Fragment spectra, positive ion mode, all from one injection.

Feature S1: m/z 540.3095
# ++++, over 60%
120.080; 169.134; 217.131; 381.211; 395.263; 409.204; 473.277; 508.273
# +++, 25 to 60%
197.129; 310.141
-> No confident formula. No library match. Observed at 4.7 min.

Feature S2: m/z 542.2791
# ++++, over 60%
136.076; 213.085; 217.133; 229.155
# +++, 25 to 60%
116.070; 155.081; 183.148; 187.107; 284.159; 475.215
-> Fragments with one fitting formula: 116.070 C5H10NO2+. No confident formula. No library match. Observed at 4.7 min.

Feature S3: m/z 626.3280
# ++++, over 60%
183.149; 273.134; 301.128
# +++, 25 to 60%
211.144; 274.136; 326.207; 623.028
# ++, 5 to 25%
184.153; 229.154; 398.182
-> Likely formula C31H43N7O7 ([M+H]+, ion C31H44N7O7+). Confidence 0.83. Observed at 4.7 min.
Assigned peaks: 229.154 C11H21N2O3+; 211.144 C11H19N2O2+; 183.149 C10H19N2O+

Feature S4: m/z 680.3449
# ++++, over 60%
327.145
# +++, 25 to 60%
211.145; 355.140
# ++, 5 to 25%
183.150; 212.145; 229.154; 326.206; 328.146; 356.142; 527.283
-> No confident formula. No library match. Observed at 4.7 min.

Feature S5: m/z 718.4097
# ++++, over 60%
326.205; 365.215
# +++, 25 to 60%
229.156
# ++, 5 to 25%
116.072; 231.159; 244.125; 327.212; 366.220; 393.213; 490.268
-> Fragments with one fitting formula: 116.072 C5H10NO2+. No confident formula. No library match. Observed at 4.9 min.

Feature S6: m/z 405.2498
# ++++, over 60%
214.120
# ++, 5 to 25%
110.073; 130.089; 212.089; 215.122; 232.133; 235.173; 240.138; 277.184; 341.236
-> [2M+Na]+ of C12H17NO, probably DEET, CCN(CC)C(=O)c1cccc(C)c1. Likely class: Benzene and substituted derivatives. Another ion of the same compound would help confirm this. Confidence 0.83. Observed at 4.9 min.
Assigned peaks: 214.120 C12H17NNaO+

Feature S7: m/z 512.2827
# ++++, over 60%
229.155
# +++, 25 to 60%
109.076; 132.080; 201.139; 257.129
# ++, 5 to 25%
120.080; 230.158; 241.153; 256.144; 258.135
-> Likely formula C27H37N5O5 ([M+H]+, ion C27H38N5O5+). Confidence 0.73. Observed at 4.9 min.
Assigned peaks: 257.129 C15H17N2O2+; 256.144 C15H18N3O+; 229.155 C11H21N2O3+; 201.139 C13H17N2+; 132.080 C9H10N+; 120.080 C8H10N+; 109.076 C6H9N2+

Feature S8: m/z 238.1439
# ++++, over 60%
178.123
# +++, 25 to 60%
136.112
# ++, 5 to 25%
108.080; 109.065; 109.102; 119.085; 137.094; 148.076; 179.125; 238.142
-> Likely formula C13H19NO3 ([M+H]+, ion C13H20NO3+). Confidence 0.82. Observed at 5.1 min.
Assigned peaks: 238.142 C13H20NO3+ precursor; 178.123 C11H16NO+ loss of C2H4O2; 148.076 C9H10NO+ loss of C4H10O2; 136.112 C9H14N+; 119.085 C9H11+; 109.102 C8H13+; 109.065 C7H9O+; 108.080 C7H10N+

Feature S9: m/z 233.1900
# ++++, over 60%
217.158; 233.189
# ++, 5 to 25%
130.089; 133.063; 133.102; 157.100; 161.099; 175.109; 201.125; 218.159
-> Tentative composition C16H25O+. Confidence 0.69. Observed at 5.2 min.
Assigned peaks: 233.189 C16H25O+ precursor; 217.158 C15H21O+ loss of CH4; 133.102 C10H13+; 133.063 C9H9O+
Candidates for C16H24O [M+H]+, with the chance of each: 1-(2,6,6-Trimethyl-2-cyclohexen-1-yl)-1,6-heptadien-3-one, C=CCCC(=O)C=CC1C(C)=CCCC1(C)C (24%); something else (76%)

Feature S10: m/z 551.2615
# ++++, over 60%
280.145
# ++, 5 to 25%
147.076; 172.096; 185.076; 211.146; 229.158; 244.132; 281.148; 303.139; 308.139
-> Likely formula C28H34N6O6 ([M+H]+, ion C28H35N6O6+). Likely class: Carboxylic acids and derivatives. A better scan would help confirm this. Confidence 0.87. Observed at 5.2 min.
Assigned peaks: 308.139 C18H18N3O2+; 280.145 C17H18N3O+; 229.158 C16H21O+; 185.076 C4H13N2O6+; 147.076 C5H11N2O3+

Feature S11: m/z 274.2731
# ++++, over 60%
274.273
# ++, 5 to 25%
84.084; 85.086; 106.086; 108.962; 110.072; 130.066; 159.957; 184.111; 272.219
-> Tentative composition C16H36NO2+. Much of the strong signal is not assigned to this ion. Observed at 5.2 min.

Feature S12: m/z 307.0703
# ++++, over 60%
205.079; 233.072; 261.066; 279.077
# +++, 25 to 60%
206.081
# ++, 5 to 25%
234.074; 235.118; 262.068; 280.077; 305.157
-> Tentative composition C17H11N2O4+. Much of the strong signal is not assigned to this ion. Observed at 5.3 min.

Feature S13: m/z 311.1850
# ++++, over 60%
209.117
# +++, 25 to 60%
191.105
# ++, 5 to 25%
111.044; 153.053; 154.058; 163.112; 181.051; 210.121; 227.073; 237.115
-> Likely formula C17H26O5 ([M+H]+, ion C17H27O5+). Confidence 0.85. Observed at 5.6 min.
Assigned peaks: 237.115 C13H17O4+ loss of C4H10O; 209.117 C12H17O3+; 191.105 C12H15O2+; 181.051 C9H9O4+; 163.112 C11H15O+; 153.053 C8H9O3+; 111.044 C6H7O2+

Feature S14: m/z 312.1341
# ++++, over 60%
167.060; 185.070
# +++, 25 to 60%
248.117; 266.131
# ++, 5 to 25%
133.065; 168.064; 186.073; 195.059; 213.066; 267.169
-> Likely formula C17H17N3O3 ([M+H]+, ion C17H18N3O3+). Confidence 0.83. Observed at 5.7 min.
Assigned peaks: 266.131 C16H16N3O+ loss of CH2O2; 248.117 C16H14N3+ loss of CH2O2 + H2O; 213.066 C12H9N2O2+ loss of C5H9NO; 185.070 C11H9N2O+; 167.060 C11H7N2+; 133.065 C9H9O+

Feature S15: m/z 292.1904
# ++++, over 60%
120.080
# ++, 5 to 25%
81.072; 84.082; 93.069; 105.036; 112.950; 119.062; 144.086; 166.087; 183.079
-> [M+H]+ of C17H25NO3; probably Phe-C8:0, CCCCCCCC(=O)NC(Cc1ccccc1)C(=O)O or a near isomer. Confidence 0.75. Observed at 5.8 min.
Assigned peaks: 166.087 C9H12NO2+; 120.080 C8H10N+; 93.069 C7H9+; 84.082 C5H10N+; 81.072 C6H9+
Candidates for C17H25NO3 [M+H]+, with the chance of each: Phe-C8:0, CCCCCCCC(=O)NC(Cc1ccccc1)C(=O)O (43%); 2-(5,5-dimethylhexanoylamino)-3-phenylpropanoic acid, CC(C)(C)CCCC(=O)NC(Cc1ccccc1)C(=O)O (4%); something else (53%)

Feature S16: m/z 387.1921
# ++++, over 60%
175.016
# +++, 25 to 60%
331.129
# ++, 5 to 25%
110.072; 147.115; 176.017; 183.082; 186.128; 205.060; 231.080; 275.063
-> Tentative composition C21H27N2O5+. A better scan would help confirm this. Confidence 0.79. Observed at 5.9 min.
Assigned peaks: 331.129 C17H19N2O5+ loss of C4H8; 205.060 C10H9N2O3+; 186.128 C13H16N+; 183.082 C13H11O+; 147.115 C6H15N2O2+

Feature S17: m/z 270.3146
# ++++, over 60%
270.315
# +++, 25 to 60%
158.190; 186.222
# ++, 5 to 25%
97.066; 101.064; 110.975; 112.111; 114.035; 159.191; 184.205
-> Tentative composition C18H40N+. Observed at 6.1 min.

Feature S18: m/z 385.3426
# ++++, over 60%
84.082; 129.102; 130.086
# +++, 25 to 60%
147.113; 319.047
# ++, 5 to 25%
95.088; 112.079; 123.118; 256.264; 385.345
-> Tentatively Lys-C16:0, CCCCCCCCCCCCCCCC(=O)NC(CCCCN)C(=O)O or a related isomer (C22H44N2O3, [M+H]+). Observed at 6.2 min.

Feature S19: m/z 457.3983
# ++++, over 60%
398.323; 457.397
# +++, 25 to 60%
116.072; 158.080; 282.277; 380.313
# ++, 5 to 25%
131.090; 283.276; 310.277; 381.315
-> Losses from the precursor: C3H9N to 398.323. Fragments with one fitting formula: 116.072 C5H10NO2+. Tentative formulas, best first: C26H53N2O4+ 0.16. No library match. Observed at 6.4 min.

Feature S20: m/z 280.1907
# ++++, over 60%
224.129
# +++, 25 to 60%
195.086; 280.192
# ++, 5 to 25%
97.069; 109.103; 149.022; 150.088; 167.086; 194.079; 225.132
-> Likely formula C16H25NO3 ([M+H]+, ion C16H26NO3+). Confidence 0.73. Observed at 6.7 min.
Assigned peaks: 280.192 C16H26NO3+ precursor; 224.129 C12H18NO3+ loss of C4H8; 194.079 C10H12NO3+ loss of C6H14; 167.086 C13H11+; 149.022 C8H5O3+; 109.103 C8H13+

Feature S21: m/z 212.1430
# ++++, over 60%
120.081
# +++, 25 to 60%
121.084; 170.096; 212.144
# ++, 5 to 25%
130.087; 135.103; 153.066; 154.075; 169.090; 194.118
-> Likely formula C15H17N ([M+H]+, ion C15H18N+). Confidence 0.89. Observed at 7.2 min.
Assigned peaks: 212.144 C15H18N+ precursor; 170.096 C12H12N+ loss of C3H6; 120.081 C8H10N+ loss of C7H8

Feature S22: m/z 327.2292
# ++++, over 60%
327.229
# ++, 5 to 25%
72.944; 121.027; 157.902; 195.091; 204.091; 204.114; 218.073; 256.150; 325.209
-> Tentative composition C22H31O2+. A better scan would help confirm this. Observed at 7.3 min.

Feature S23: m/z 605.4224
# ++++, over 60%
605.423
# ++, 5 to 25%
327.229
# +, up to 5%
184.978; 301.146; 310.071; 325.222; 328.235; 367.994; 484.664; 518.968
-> Tentative composition C30H62NaO10+. Another ion of the same compound would help confirm this. Observed at 7.3 min.

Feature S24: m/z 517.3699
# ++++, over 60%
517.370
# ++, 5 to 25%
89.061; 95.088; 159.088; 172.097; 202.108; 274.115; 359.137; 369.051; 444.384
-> Tentative composition C26H54NaO8+. Another ion of the same compound would help confirm this. Observed at 7.4 min.

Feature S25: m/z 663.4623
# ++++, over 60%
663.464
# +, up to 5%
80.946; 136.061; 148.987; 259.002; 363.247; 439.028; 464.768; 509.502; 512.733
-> Tentative composition C33H68NaO11+. Another ion of the same compound would help confirm this. Observed at 7.6 min.

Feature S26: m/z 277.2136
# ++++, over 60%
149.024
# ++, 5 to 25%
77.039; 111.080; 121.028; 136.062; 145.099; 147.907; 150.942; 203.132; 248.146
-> Tentative composition C18H29O2+. A better scan would help confirm this. Much of the strong signal is not assigned to this ion. Observed at 7.9 min.

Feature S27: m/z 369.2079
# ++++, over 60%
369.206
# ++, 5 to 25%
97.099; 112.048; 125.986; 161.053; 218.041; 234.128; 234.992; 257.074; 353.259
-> Tentative composition C18H34NaO4S+. Another ion of the same compound would help confirm this. Observed at 8.0 min.

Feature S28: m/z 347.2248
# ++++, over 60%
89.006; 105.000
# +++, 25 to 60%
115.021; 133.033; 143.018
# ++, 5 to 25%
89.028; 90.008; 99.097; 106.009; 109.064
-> Tentative composition C18H35O4S+. Confidence 0.55. Observed at 8.1 min.
Assigned peaks: 143.018 C6H7O2S+; 133.033 C5H9O2S+; 115.021 C5H7OS+; 109.064 C7H9O+; 105.000 C3H5O2S+; 89.006 C3H5OS+
Candidates for C18H34O4S [M+H]+, with the chance of each: 3-(3-dodecoxy-3-oxopropyl)sulfanylpropanoic acid, CCCCCCCCCCCCOC(=O)CCSCCC(=O)O (10%); 3-[3-(10-methylundecoxy)-3-oxopropyl]sulfanylpropanoic acid, CC(C)CCCCCCCCCOC(=O)CCSCCC(=O)O (3%); something else (87%)

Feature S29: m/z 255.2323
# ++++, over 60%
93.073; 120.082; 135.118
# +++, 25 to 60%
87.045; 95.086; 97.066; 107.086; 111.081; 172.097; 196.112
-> Fragments with one fitting formula: 95.086 C7H11+, 87.045 C4H7O2+. No confident formula. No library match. Observed at 8.1 min.

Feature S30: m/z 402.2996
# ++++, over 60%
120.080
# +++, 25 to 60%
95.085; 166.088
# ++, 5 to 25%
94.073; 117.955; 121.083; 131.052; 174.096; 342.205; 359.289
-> Likely formula C25H39NO3 ([M+H]+, ion C25H40NO3+). Much of the strong signal is not assigned to this ion. Observed at 8.2 min.

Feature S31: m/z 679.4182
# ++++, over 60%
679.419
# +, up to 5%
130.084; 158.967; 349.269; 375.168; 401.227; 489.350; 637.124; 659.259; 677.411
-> Composition C39H60NaO8+; not identified further. Another ion of the same compound would help confirm this. Observed at 8.3 min.

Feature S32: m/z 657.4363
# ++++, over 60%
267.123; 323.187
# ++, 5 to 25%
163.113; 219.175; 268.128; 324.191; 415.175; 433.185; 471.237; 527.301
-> Tentatively CC(C)(C)c1cc(CCC(=O)OCC(CO)(CO)COC(=O)CCc2cc(C(C)(C)C)c(O)c(C(C)(C)C)c2)cc(C(C)(C)C)c1O (C39H60O8, [M+H]+). Likely class: Benzene and substituted derivatives. Confidence 0.64. Observed at 8.3 min.
Assigned peaks: 527.301 C31H43O7+; 471.237 C27H35O7+; 433.185 C23H29O8+; 415.175 C23H27O7+; 323.187 C18H27O5+; 267.123 C14H19O5+; 219.175 C15H23O+; 163.113 C11H15O+
Candidates for C39H60O8 [M+H]+, with the chance of each: CC(C)(C)c1cc(CCC(=O)OCC(CO)(CO)COC(=O)CCc2cc(C(C)(C)C)c(O)c(C(C)(C)C)c2)cc(C(C)(C)C)c1O (64%); CC(C)(C)c1cc(CCC(=O)OCC(C)(COC(=O)CCc2cc(C(C)(C)C)c(O)c(C(C)(C)C)c2)C(O)O)cc(C(C)(C)C)c1O (7%); something else (29%)

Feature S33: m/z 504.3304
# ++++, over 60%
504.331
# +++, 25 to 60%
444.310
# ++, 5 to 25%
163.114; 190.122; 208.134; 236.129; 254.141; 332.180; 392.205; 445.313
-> Tentative composition C27H47NNaO6+. Confidence 0.61. Observed at 8.6 min.
Assigned peaks: 504.331 C27H47NNaO6+ precursor; 444.310 C25H43NNaO4+ loss of C2H4O2; 392.205 C19H31NNaO6+; 332.180 C17H27NNaO4+; 254.141 C13H20NO4+; 236.129 C13H18NO3+; 208.134 C12H18NO2+

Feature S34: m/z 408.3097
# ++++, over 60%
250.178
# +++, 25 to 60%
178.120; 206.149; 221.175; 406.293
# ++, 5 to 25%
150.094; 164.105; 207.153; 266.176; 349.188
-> Tentative composition C24H42NO4+. Observed at 8.6 min.

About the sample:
Source given for the study: environmental samples
Mass spectrometer: maXis
Study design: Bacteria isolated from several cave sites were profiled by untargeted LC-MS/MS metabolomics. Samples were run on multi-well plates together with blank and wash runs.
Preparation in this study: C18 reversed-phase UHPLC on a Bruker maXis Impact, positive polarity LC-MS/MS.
Setting: cave
Material: bacterial isolate
Study: Cave Bacteria Metabolic Profiling
